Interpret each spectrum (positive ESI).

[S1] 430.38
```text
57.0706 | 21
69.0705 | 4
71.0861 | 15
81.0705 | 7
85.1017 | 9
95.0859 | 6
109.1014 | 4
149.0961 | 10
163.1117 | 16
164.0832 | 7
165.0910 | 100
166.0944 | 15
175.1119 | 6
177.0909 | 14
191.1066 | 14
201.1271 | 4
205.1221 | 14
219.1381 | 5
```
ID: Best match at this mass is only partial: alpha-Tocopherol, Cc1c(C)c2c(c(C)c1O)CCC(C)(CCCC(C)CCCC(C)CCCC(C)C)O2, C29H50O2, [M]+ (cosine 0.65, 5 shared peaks). Fragments with one fitting formula: 163.1117 C11H15O+, 149.0961 C10H13O+, 95.0859 C7H11+, 85.1017 C6H13+, 81.0705 C6H9+, 71.0861 C5H11+. Eluted at 577 s.

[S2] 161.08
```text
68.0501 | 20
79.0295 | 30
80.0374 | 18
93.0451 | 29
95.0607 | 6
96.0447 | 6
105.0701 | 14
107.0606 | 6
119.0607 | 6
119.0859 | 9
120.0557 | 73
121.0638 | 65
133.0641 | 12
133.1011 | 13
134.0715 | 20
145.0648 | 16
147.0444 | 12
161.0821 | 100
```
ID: Fragments with one fitting formula: 107.0606 C6H7N2+, 96.0447 C5H6NO+, 95.0607 C5H7N2+, 93.0451 C5H5N2+, 79.0295 C4H3N2+. Eluted at 578 s.

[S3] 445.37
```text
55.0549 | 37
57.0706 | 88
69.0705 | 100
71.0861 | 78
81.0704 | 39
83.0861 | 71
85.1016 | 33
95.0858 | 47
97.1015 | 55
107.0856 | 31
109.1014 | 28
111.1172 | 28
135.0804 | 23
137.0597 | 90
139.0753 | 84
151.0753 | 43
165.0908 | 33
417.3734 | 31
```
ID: Fragments with one fitting formula: 135.0804 C9H11O+, 111.1172 C8H15+, 109.1014 C8H13+, 107.0856 C8H11+, 97.1015 C7H13+, 95.0858 C7H11+, 85.1016 C6H13+, 83.0861 C6H11+, 81.0704 C6H9+, 71.0861 C5H11+, 69.0705 C5H9+. Eluted at 578 s.

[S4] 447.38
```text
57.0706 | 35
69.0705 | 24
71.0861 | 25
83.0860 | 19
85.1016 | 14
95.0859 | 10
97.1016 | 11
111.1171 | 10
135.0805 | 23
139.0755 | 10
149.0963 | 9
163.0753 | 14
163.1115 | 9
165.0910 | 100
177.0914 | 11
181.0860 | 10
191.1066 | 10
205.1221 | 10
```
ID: Fragments with one fitting formula: 163.1115 C11H15O+, 149.0963 C10H13O+, 139.0755 C8H11O2+, 135.0805 C9H11O+, 111.1171 C8H15+, 97.1016 C7H13+, 95.0859 C7H11+, 85.1016 C6H13+, 83.0860 C6H11+, 71.0861 C5H11+. Eluted at 579 s.

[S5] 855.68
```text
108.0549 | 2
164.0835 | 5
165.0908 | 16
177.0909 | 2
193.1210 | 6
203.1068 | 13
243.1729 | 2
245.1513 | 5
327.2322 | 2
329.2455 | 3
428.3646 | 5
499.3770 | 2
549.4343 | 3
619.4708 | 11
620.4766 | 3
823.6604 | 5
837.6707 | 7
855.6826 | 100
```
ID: No annotation. Eluted at 579 s.

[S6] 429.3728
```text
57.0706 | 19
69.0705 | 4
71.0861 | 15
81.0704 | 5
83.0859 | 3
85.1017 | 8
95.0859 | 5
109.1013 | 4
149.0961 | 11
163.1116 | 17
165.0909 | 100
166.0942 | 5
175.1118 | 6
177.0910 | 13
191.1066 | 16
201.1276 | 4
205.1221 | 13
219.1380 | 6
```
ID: Fragments with one fitting formula: 163.1116 C11H15O+, 149.0961 C10H13O+, 95.0859 C7H11+, 85.1017 C6H13+, 81.0704 C6H9+, 71.0861 C5H11+. Eluted at 579 s.

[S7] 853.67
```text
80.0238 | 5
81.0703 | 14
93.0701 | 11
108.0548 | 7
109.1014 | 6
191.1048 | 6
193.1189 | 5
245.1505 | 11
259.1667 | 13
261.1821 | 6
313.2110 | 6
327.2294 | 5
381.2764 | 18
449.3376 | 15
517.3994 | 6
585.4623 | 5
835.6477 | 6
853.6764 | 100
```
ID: Fragments with one fitting formula: 109.1014 C8H13+, 93.0701 C7H9+, 81.0703 C6H9+. Eluted at 579 s.

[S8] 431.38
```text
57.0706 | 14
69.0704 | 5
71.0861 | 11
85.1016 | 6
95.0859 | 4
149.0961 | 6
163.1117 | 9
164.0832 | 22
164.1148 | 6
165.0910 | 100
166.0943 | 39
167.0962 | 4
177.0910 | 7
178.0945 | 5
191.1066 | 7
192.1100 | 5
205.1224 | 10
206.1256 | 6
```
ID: Fragments with one fitting formula: 163.1117 C11H15O+, 149.0961 C10H13O+, 85.1016 C6H13+, 71.0861 C5H11+. Eluted at 580 s.

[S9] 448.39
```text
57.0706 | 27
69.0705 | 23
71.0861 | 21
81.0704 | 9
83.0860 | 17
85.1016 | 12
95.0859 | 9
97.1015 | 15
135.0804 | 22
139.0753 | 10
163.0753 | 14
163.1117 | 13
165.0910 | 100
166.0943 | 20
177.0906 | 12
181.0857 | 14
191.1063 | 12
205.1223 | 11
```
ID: Fragments with one fitting formula: 163.1117 C11H15O+, 135.0804 C9H11O+, 97.1015 C7H13+, 95.0859 C7H11+, 85.1016 C6H13+, 83.0860 C6H11+, 81.0704 C6H9+, 71.0861 C5H11+, 69.0705 C5H9+. Eluted at 580 s.

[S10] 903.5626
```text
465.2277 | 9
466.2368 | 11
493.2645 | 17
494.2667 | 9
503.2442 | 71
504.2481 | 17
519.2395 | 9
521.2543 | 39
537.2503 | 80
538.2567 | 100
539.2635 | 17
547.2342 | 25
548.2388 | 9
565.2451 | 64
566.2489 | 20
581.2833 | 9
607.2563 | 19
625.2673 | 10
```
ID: No confident match or formula. Eluted at 580 s.

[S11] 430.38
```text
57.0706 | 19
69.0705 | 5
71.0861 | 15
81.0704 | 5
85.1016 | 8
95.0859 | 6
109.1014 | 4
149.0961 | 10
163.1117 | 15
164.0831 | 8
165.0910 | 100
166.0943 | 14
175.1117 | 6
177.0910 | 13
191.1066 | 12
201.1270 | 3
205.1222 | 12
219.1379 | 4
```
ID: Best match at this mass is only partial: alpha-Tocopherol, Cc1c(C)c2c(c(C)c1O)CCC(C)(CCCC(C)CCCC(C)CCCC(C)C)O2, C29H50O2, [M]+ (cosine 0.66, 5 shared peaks). Fragments with one fitting formula: 163.1117 C11H15O+, 149.0961 C10H13O+, 95.0859 C7H11+, 85.1016 C6H13+, 81.0704 C6H9+, 71.0861 C5H11+. Eluted at 580 s.

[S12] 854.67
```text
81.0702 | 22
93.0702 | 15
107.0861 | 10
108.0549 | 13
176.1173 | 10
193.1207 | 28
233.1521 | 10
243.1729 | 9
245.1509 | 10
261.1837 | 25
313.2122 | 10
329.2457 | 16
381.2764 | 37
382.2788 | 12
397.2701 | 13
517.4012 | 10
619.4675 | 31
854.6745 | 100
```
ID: Fragments with one fitting formula: 107.0861 C8H11+, 93.0702 C7H9+, 81.0702 C6H9+. Eluted at 580 s.

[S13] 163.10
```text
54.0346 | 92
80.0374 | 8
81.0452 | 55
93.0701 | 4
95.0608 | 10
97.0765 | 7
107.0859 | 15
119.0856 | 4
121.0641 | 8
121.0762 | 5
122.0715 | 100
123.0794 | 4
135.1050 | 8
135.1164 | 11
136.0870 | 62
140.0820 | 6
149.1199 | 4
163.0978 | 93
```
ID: Fragments with one fitting formula: 122.0715 C6H8N3+, 107.0859 C8H11+, 95.0608 C5H7N2+, 81.0452 C4H5N2+. Eluted at 581 s.

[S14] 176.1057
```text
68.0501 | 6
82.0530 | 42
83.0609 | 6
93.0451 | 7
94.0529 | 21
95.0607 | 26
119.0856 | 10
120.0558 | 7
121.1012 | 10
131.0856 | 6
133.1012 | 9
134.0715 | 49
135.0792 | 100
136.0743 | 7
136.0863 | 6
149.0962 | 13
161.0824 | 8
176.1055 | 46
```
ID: Fragments with one fitting formula: 161.0824 C8H9N4+, 149.0962 C10H13O+, 134.0715 C7H8N3+, 131.0856 C10H11+, 120.0558 C6H6N3+, 119.0856 C9H11+, 68.0501 C4H6N+. Eluted at 581 s.

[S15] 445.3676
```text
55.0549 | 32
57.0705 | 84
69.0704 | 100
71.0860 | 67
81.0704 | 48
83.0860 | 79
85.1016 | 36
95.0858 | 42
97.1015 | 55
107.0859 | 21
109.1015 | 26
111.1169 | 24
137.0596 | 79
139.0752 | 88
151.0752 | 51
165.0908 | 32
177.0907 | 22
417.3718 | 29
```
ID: Fragments with one fitting formula: 111.1169 C8H15+, 109.1015 C8H13+, 107.0859 C8H11+, 97.1015 C7H13+, 95.0858 C7H11+, 85.1016 C6H13+, 83.0860 C6H11+, 81.0704 C6H9+, 71.0860 C5H11+, 69.0704 C5H9+. Eluted at 582 s.

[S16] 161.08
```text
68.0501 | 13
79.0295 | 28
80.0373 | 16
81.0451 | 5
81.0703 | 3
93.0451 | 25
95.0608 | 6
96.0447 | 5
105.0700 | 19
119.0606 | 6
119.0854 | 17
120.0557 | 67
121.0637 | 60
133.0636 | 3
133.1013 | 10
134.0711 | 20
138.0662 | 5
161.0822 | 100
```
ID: Fragments with one fitting formula: 96.0447 C5H6NO+, 95.0608 C5H7N2+, 93.0451 C5H5N2+, 81.0451 C4H5N2+, 79.0295 C4H3N2+, 68.0501 C4H6N+. Eluted at 582 s.

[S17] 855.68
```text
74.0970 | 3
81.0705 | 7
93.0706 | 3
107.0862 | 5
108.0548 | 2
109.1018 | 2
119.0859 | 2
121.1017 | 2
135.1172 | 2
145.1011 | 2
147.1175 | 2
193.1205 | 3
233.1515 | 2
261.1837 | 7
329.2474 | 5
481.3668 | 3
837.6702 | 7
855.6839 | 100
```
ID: Fragments with one fitting formula: 147.1175 C11H15+, 145.1011 C11H13+, 119.0859 C9H11+, 109.1018 C8H13+, 107.0862 C8H11+, 81.0705 C6H9+, 74.0970 C4H12N+. Eluted at 582 s.

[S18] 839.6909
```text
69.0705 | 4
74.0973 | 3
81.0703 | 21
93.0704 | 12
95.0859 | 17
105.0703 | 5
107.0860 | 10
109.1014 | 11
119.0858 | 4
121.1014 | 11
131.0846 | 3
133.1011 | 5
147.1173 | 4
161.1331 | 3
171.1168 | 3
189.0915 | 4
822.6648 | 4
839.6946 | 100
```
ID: Fragments with one fitting formula: 171.1168 C13H15+, 161.1331 C12H17+, 147.1173 C11H15+, 119.0858 C9H11+, 109.1014 C8H13+, 107.0860 C8H11+, 105.0703 C8H9+, 95.0859 C7H11+, 93.0704 C7H9+, 81.0703 C6H9+. Eluted at 582 s.

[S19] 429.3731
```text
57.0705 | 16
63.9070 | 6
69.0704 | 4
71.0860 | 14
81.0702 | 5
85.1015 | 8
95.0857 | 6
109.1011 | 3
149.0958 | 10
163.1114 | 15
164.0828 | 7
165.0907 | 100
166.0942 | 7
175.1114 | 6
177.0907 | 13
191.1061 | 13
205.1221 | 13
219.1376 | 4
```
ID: Fragments with one fitting formula: 149.0958 C10H13O+, 95.0857 C7H11+, 85.1015 C6H13+, 71.0860 C5H11+. Eluted at 583 s.

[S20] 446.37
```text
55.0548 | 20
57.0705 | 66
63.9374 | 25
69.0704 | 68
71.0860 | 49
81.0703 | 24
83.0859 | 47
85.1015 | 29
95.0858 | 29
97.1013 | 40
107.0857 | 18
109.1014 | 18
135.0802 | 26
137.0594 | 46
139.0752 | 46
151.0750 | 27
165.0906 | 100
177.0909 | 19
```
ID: Ion formula probably C29H49O3+. The selected precursor is its M+1 isotope peak. Confidence 0.76. Eluted at 583 s.

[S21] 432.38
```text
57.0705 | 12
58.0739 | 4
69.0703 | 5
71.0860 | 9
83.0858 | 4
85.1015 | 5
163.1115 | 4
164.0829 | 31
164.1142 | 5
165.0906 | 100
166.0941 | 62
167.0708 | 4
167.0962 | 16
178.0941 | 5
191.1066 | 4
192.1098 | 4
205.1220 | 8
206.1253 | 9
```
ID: Fragments with one fitting formula: 71.0860 C5H11+, 69.0703 C5H9+, 57.0705 C4H9+. Eluted at 583 s.

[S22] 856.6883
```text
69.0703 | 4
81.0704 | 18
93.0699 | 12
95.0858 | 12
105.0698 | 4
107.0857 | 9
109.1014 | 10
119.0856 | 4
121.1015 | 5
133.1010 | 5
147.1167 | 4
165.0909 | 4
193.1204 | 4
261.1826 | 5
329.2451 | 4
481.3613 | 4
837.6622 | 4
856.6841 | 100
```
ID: Fragments with one fitting formula: 147.1167 C11H15+, 119.0856 C9H11+, 109.1014 C8H13+, 107.0857 C8H11+, 105.0698 C8H9+, 95.0858 C7H11+, 93.0699 C7H9+, 81.0704 C6H9+, 69.0703 C5H9+. Eluted at 583 s.

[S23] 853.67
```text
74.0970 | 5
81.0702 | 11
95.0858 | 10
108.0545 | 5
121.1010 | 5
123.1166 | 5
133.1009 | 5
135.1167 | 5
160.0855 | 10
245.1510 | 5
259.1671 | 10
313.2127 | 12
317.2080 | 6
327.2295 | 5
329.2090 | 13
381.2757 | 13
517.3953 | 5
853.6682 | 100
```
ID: Fragments with one fitting formula: 123.1166 C9H15+, 95.0858 C7H11+, 81.0702 C6H9+, 74.0970 C4H12N+. Eluted at 583 s.

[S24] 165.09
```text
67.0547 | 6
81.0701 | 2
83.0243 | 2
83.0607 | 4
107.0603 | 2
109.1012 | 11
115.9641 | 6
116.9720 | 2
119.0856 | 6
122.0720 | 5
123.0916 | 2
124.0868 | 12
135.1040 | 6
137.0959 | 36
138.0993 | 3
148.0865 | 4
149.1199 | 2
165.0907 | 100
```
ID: Fragments with one fitting formula: 137.0959 C9H13O+, 124.0868 C6H10N3+, 123.0916 C7H11N2+, 119.0856 C9H11+, 109.1012 C8H13+, 107.0603 C6H7N2+, 81.0701 C6H9+, 67.0547 C5H7+. Eluted at 583 s.

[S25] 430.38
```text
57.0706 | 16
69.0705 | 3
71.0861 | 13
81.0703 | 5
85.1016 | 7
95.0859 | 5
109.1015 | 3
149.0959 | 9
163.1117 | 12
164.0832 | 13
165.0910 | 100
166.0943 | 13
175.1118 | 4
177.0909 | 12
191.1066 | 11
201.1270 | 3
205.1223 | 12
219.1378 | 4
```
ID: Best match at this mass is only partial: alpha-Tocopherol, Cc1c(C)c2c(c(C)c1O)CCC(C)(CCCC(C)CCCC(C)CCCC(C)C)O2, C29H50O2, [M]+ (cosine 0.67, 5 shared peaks). Fragments with one fitting formula: 163.1117 C11H15O+, 149.0959 C10H13O+, 85.1016 C6H13+, 71.0861 C5H11+. Eluted at 584 s.

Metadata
Source: Euphorbiaceae
MS platform: Q-Exactive Plus
Preparation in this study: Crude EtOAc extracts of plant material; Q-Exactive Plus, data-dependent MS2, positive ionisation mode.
Material: plant crude extract
Method: Q-Exactive Plus, ddMS2, positive mode
Extract: ethyl acetate
Setting: New Caledonia
Study: New Caledonian Euphorbiaceae part1
